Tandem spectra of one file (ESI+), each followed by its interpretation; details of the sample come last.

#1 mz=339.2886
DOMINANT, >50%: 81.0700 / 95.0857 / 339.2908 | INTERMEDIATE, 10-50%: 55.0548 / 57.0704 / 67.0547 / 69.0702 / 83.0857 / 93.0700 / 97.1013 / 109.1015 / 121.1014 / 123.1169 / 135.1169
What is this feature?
Tentatively the lipid MG 18:1 (C21H40O4, [M+H-H2O]+). (p = 0.54). Retention 6.5 min.
Annotated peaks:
- 55.0548 C4H7+
- 57.0704 C4H9+
- 67.0547 C5H7+
- 69.0702 C5H9+
- 81.0700 C6H9+
- 83.0857 C6H11+
- 93.0700 C7H9+
- 95.0857 C7H11+
- 97.1013 C7H13+
- 109.1015 C8H13+
- 121.1014 C9H13+
- 123.1169 C9H15+
- 135.1169 C10H15+
- 339.2908 precursor

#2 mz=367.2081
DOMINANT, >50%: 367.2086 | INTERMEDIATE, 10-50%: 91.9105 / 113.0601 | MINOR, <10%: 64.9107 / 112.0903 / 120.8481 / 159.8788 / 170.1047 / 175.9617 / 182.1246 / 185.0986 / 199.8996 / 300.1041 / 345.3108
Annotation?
Best ion formula, uncertain: C18H32NaO6+. A better scan would help confirm this. Retention 6.7 min.

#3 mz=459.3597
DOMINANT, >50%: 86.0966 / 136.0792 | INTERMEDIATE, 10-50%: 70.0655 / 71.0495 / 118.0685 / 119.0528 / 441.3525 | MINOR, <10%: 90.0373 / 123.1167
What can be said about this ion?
Small ions: 123.1167 C9H15+, 86.0966 C5H12N+, 71.0495 C4H7O+, 70.0655 C4H8N+. Possible markers: 86.0966 (leucine or isoleucine immonium). Formula candidates: C25H51N2O3S+ (84% of fragment height). Retention 7.5 min.

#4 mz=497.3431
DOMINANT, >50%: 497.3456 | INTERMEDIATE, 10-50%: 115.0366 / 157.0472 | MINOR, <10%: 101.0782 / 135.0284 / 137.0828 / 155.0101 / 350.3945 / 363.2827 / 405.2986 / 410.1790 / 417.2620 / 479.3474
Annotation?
Formula candidates: C26H50NaO7+ (64% of fragment height). Retention 7.6 min.

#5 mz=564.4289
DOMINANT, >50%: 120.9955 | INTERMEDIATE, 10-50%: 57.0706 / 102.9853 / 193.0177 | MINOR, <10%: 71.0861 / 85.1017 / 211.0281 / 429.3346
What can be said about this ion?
Likely formula C30H58O6S ([M+NH4]+, ion C30H62NO6S+). (p = 0.81). Retention 9.7 min.
Annotated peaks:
- 57.0706 C4H9+
- 71.0861 C5H11+
- 85.1017 C6H13+
- 102.9853 C3H3O2S+
- 120.9955 C3H5O3S+
- 211.0281 C6H11O6S+
Possible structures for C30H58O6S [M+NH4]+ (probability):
- Propanoic acid, 3,3'-sulfonylbis-, didodecyl ester, CCCCCCCCCCCCOC(=O)CCS(=O)(=O)CCC(=O)OCCCCCCCCCCCC, p=0.46
- not listed, p=0.54

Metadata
Organism or sample type: Rattus norvegicus
Acquired on: Q Exactive
Preparation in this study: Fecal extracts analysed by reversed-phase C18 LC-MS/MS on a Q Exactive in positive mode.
Sample: treatment: prebiotic diet; setting: chronic disruption of rhythms; material: feces
Dataset: ONR Primary - Rat - fecal
